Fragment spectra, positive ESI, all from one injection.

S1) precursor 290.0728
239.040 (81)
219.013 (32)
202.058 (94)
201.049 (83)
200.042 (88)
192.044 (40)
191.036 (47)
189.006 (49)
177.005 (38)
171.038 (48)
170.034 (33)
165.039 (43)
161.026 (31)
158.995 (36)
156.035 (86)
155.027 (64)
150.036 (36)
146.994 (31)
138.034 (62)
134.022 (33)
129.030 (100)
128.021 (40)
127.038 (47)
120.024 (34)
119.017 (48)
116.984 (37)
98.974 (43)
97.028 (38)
Mass differences fit C6H10O5 to 128.021. Observed at 24 s.

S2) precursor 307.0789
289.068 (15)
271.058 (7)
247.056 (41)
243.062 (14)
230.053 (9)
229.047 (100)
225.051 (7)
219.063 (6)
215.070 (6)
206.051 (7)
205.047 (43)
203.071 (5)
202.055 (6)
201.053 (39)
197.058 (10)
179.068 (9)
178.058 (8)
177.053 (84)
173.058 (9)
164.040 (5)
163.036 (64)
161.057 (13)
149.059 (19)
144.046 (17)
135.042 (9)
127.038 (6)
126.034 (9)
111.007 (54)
Mass differences fit H2O to 289.068, C2H4O2 to 247.056, CH2O2 + H2O to 243.062. Tentative formulas, best first: C13H16NaO7+ (86% of fragment height). Observed at 28 s.

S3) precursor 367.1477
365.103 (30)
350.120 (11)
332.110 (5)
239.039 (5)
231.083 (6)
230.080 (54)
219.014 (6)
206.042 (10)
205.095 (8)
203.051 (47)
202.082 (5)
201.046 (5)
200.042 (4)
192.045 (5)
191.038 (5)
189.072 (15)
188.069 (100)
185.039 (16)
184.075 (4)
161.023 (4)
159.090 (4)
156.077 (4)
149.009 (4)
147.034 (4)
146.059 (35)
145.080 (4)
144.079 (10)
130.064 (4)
Tentatively 1-beta-D-Glucopyranosyl-L-tryptophan, NC(Cc1cn(C2OC(CO)C(O)C(O)C2O)c2ccccc12)C(=O)O or a related isomer (C17H22N2O7, [M+H]+). Estimated probability 0.66. Observed at 31 s.
Peaks:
  350.120: C17H20NO7+ (NH3 lost)
  332.110: C17H18NO6+ (H2O + NH3 lost)
  230.080: C13H12NO3+ (C4H11NO4 lost)
  205.095: C11H13N2O2+ (C6H10O5 lost)
  188.069: C11H10NO2+ (C6H13NO5 lost)
  161.023: C9H5O3+
  159.090: C10H11N2+
  146.059: C9H8NO+
  144.079: C10H10N+
Ranked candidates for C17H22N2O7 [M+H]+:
  1-beta-D-Glucopyranosyl-L-tryptophan, NC(Cc1cn(C2OC(CO)C(O)C(O)C2O)c2ccccc12)C(=O)O (0.18)
  Tryptophan 2-C-mannoside, NC(Cc1c(C2OC(CO)C(O)C(O)C2O)[nH]c2ccccc12)C(=O)O (0.07)
  none of these (0.75)

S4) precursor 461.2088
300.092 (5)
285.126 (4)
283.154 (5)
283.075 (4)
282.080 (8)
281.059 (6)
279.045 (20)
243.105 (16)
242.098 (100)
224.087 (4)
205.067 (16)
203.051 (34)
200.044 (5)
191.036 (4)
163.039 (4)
Tentative composition C18H34N2NaO10+. A better scan would help confirm this. Estimated probability 0.87. Observed at 39 s.
Peaks:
  300.092: C9H18NO10+ (C9H16NNa lost)
  285.126: C9H21N2O8+ (C9H13NaO2 lost)
  283.154: C15H23O5+ (C3H11N2NaO5 lost)
  243.105: C8H19O8+
  242.098: C9H17NNaO5+
  205.067: C6H14NaO6+

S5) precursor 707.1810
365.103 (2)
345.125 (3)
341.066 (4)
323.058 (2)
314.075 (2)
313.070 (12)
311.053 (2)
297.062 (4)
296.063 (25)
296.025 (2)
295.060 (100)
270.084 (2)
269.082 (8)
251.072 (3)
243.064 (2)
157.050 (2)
[M+H]+ of C32H34O18; best candidate, uncertain: O=C(OC1CC(O)(C(=O)O)CC(O)C1O)C1=Cc2cc(O)c(O)cc2C(c2ccc(O)c(O)c2)C1C(=O)OC1CC(O)(C(=O)O)CC(O)C1O. Class: Aryltetralin lignans. Estimated probability 0.51. Observed at 57 s.
Peaks:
  341.066: C18H13O7+
  313.070: C17H13O6+
  295.060: C17H11O5+
Ranked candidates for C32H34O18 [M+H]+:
  O=C(OC1CC(O)(C(=O)O)CC(O)C1O)C1=Cc2cc(O)c(O)cc2C(c2ccc(O)c(O)c2)C1C(=O)OC1CC(O)(C(=O)O)CC(O)C1O (0.51)
  O=C(C=Cc1cc(O)c2c(c1)C(c1ccc(O)c(O)c1)C(C(=O)OC1CC(O)(C(=O)O)CC(O)C1O)O2)OC1CC(O)(C(=O)O)CC(O)C1O (0.04)
  O=C(C=Cc1ccc(O)c2c1C(C(=O)OC1CC(O)(C(=O)O)CC(O)C1O)C(c1ccc(O)c(O)c1)O2)OC1CC(O)(C(=O)O)CC(O)C1O (0.04)
  O=C(C=Cc1cc(O)c2c(c1)C(C(=O)OC1CC(O)(C(=O)O)CC(O)C1O)C(c1ccc(O)c(O)c1)O2)OC1CC(O)(C(=O)O)CC(O)C1O (0.03)
  none of these (0.38)

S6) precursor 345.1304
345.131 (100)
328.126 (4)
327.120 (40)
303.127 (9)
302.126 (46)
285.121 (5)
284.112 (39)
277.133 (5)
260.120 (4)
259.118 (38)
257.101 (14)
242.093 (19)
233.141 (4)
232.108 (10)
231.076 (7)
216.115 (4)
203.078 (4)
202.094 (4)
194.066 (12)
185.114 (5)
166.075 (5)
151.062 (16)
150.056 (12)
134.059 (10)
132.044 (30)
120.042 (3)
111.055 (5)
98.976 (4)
Mass differences fit H2O to 327.120. By mass alone: 111.055 C5H7N2O+. Tentative formulas, best first: C15H17N6O4+ (86% of fragment height). Observed at 58 s.

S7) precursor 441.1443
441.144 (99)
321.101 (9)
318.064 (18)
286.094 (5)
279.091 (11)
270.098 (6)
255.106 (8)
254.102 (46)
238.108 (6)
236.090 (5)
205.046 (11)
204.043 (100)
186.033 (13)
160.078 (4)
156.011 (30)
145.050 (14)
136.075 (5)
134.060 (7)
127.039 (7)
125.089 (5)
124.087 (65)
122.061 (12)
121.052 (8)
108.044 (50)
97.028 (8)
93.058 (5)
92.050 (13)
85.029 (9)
[M+H]+ of C18H24N4O7S, probably Cc1cc(C)nc(NS(=O)(=O)c2ccc(NC3OC(CO)C(O)C(O)C3O)cc2)n1. Class: Benzene and substituted derivatives. Estimated probability 0.76. Observed at 59 s.
Peaks:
  441.144: C18H25N4O7S+ (precursor)
  318.064: C12H16NO7S+ (*S(=O)(=O)c1ccc(NC2OC(CO)C(O)C(O)C2O)cc1)
  286.094: C9H20NO7S+ (C9H5N3 lost)
  279.091: C12H15N4O2S+ (*Nc1ccc(S(=O)(=O)Nc2nc(C)cc(C)n2)cc1)
  254.102: C12H16NO5+ (*c1ccc(NC2OC(CO)C(O)C(O)C2O)cc1)
  238.108: C12H16NO4+
  236.090: C12H14NO4+
  160.078: C7H14NOS+
  156.011: C6H6NO2S+
  136.075: C8H10NO+
  134.060: C8H8NO+
  127.039: C6H7O3+
  124.087: C6H10N3+ (*Nc1nc(C)cc(C)n1)
  108.044: C6H6NO+
  97.028: C5H5O2+
  92.050: C6H6N+
  85.029: C4H5O2+
Ranked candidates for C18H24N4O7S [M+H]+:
  Cc1cc(C)nc(NS(=O)(=O)c2ccc(NC3OC(CO)C(O)C(O)C3O)cc2)n1 (0.76)
  none of these (0.24)

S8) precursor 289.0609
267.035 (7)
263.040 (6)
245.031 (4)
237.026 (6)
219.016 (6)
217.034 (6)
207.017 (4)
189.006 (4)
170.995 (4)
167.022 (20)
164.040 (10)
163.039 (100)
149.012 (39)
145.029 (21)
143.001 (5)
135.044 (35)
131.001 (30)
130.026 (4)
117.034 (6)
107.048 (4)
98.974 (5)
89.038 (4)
Likely calcium adduct ion: CaC10H17O7+. Estimated probability 0.69. Observed at 116 s.

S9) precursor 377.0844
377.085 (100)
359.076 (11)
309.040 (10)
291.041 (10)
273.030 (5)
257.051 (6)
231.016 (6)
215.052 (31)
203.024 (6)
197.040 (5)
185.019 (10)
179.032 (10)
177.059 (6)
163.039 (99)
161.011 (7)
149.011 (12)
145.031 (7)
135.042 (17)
[M+Na]+ of C16H18O9; best candidate, uncertain: Chlorogenic Acid, O=C(C=Cc1ccc(O)c(O)c1)OC1CC(O)(C(=O)O)CC(O)C1O. Estimated probability 0.54. Observed at 118 s.
Peaks:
  377.085: C16H18NaO9+ (precursor)
  215.052: C7H12NaO6+ (C9H6O3 lost)
  197.040: C7H10NaO5+ (C9H8O4 lost)
  185.019: C9H6NaO3+ (C7H12O6 lost)
  163.039: C9H7O3+
  135.042: C6H8NaO2+
Ranked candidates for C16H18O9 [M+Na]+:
  Chlorogenic Acid, O=C(C=Cc1ccc(O)c(O)c1)OC1CC(O)(C(=O)O)CC(O)C1O (0.54)
  Cryptochlorogenic acid, O=C(C=Cc1ccc(O)c(O)c1)OC1C(O)CC(O)(C(=O)O)CC1O (0.13)
  1-Caffeoylquinic acid, O=C(C=Cc1ccc(O)c(O)c1)OC1(C(=O)O)CC(O)C(O)C(O)C1 (0.05)
  none of these (0.28)

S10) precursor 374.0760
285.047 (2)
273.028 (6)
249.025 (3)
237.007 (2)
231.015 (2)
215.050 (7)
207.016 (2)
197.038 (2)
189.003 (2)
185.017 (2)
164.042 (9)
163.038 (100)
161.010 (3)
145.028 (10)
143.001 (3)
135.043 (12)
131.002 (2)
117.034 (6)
No annotation. Observed at 121 s.

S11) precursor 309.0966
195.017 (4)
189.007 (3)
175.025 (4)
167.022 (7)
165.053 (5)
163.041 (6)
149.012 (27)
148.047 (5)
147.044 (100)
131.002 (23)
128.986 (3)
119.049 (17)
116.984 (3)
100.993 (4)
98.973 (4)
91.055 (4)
Tentative composition C15H17O7+. Estimated probability 0.78. Observed at 136 s.
Peaks:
  165.053: C9H9O3+ (C6H8O4 lost)
  147.044: C9H7O2+ (C6H10O5 lost)
  119.049: C8H7O+ (C7H10O6 lost)

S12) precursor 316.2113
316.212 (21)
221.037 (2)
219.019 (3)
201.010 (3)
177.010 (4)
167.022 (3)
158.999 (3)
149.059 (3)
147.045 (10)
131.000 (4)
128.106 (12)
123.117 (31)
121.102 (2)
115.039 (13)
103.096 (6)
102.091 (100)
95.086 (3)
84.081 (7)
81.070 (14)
Likely formula C16H29NO5 ([M+H]+, ion C16H30NO5+). Class: Fatty Acyls. Estimated probability 0.89. Observed at 138 s.
Peaks:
  316.212: C16H30NO5+ (precursor)
  147.045: C9H7O2+ (C7H23NO3 lost)
  128.106: C7H14NO+ (C9H16O4 lost)
  123.117: C9H15+ (C7H15NO5 lost)
  115.039: C5H7O3+
  102.091: C5H12NO+
  84.081: C5H10N+
  81.070: C6H9+
Ranked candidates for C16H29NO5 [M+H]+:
  COC(=O)CCC(=O)OCCN1C(C)(C)CC(O)CC1(C)C (0.11)
  CC1(C)CC(OC(=O)CCCC(=O)O)CC(C)(C)N1CCO (in silico) (0.03)
  COC(=O)CCC(=O)OC1CC(C)(C)N(CCO)C(C)(C)C1 (in silico) (0.03)
  none of these (0.83)

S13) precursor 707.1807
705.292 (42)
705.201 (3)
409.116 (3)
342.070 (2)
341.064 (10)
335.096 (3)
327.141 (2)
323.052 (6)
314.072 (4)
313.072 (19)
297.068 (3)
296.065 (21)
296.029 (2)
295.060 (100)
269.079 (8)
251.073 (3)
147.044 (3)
Tentative composition C32H35O18+. Estimated probability 0.64. Observed at 149 s.
Peaks:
  341.064: C18H13O7+
  323.052: C18H11O6+
  313.072: C17H13O6+
  295.060: C17H11O5+
  269.079: C16H13O4+
Ranked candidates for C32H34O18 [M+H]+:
  O=C(OC1CC(O)(C(=O)O)CC(O)C1O)C1=Cc2cc(O)c(O)cc2C(c2ccc(O)c(O)c2)C1C(=O)OC1CC(O)(C(=O)O)CC(O)C1O (0.36)
  O=C(C=Cc1cc(O)c2c(c1)C(C(=O)OC1CC(O)(C(=O)O)CC(O)C1O)C(c1ccc(O)c(O)c1)O2)OC1CC(O)(C(=O)O)CC(O)C1O (0.06)
  none of these (0.58)

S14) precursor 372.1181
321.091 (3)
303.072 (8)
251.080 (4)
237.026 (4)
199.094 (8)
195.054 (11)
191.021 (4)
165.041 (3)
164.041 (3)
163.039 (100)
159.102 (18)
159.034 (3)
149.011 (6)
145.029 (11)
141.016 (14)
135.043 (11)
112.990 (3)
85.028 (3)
By mass alone: 159.102 C8H15O3+. Tentative formulas, best first: C16H20F2N3O3S+ (100% of fragment height). Observed at 156 s.

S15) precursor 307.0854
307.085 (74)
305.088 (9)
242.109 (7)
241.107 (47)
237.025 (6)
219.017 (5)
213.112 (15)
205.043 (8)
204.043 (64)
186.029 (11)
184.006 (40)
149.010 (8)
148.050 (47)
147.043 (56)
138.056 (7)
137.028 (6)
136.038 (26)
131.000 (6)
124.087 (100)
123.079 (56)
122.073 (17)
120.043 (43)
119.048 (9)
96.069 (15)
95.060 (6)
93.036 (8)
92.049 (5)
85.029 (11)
[M+H]+ of C13H14N4O3S, probably Cc1cc(C)nc(NS(=O)(=O)c2ccc(NC=O)cc2)n1. Class: Benzene and substituted derivatives. Estimated probability 0.70. Observed at 159 s.
Peaks:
  307.085: C13H15N4O3S+ (precursor)
  241.107: C13H13N4O+ (H2O2S lost)
  213.112: C12H13N4+ (CH2O3S lost)
  205.043: C10H9N2OS+ (C3H6N2O2 lost)
  204.043: C6H10N3O3S+ (C7H5N lost)
  184.006: C7H6NO3S+ (*S(=O)(=O)c1ccc(NC=O)cc1)
  148.050: C7H6N3O+ (C6H9NO2S lost)
  147.043: C9H7O2+ (C4H8N4OS lost)
  138.056: C7H8NO2+ (C6H7N3OS lost)
  136.038: C7H6NO2+ (C6H9N3OS lost)
  124.087: C6H10N3+ (*Nc1nc(C)cc(C)n1)
  122.073: C8H10O+•
  119.048: C8H7O+ (C5H8N4O2S lost)
  95.060: C5H7N2+
  92.049: C6H6N+
  85.029: C4H5O2+
Ranked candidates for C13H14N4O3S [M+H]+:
  Cc1cc(C)nc(NS(=O)(=O)c2ccc(NC=O)cc2)n1 (0.70)
  none of these (0.30)

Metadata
Sample origin: Malus domestica
MS platform: maXis
Material: apple cider
Extract: ethanol-water (9:1)
Strain: Fuji
Method: maXis Impact HD, C18, positive
